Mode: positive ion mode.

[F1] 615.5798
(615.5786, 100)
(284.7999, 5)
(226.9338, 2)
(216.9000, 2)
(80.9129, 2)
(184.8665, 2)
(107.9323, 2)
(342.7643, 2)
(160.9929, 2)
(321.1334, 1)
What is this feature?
Reads as inorganic or metal-containing ion. (p = 0.80). RT = 550 s

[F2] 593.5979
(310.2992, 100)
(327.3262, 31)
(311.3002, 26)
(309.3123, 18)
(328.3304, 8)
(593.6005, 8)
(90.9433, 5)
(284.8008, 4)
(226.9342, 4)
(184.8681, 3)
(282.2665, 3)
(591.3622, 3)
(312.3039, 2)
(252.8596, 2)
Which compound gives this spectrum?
Candidate ion formulas, none certain: C38H77N2O2+, score 0.30. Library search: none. RT = 557 s

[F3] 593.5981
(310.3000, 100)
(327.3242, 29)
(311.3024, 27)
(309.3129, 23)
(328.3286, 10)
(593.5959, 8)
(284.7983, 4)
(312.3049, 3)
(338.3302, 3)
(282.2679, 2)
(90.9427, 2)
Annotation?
Candidate ion formulas, none certain: C38H77N2O2+, score 0.25. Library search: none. RT = 551 s

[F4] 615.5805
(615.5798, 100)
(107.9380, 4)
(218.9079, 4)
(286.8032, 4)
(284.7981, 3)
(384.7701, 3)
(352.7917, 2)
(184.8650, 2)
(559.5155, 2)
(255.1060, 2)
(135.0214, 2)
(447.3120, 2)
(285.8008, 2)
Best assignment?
Reads as inorganic or metal-containing ion. This scan alone may not settle the call. (p = 0.78). RT = 549 s

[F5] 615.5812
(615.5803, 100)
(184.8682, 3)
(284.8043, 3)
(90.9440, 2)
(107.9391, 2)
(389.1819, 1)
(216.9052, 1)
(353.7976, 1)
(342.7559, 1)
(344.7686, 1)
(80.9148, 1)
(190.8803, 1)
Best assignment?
Reads as inorganic or metal-containing ion. This scan alone may not settle the call. (p = 0.78). RT = 551 s

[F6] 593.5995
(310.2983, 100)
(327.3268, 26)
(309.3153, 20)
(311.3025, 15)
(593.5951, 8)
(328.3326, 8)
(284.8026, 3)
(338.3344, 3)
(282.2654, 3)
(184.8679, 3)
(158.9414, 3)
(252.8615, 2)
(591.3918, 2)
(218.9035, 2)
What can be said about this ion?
Candidate ion formulas, none certain: C38H77N2O2+, score 0.30. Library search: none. RT = 550 s

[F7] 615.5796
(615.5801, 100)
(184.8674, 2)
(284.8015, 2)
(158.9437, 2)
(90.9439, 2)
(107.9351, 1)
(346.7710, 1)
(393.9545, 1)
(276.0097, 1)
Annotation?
Reads as inorganic or metal-containing ion. (p = 0.80). RT = 553 s

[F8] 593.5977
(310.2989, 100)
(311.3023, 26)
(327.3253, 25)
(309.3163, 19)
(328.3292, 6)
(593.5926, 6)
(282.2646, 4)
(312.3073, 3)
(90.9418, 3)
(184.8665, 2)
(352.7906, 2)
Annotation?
Candidate ion formulas, none certain: C38H77N2O2+, score 0.33. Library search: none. RT = 553 s

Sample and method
Organism listed for the study: Rivulariaceae
Instrument: maXis
Method: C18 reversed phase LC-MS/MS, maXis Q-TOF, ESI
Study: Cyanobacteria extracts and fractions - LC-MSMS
Keywords: Rivulariaceae, Cyanobacteria
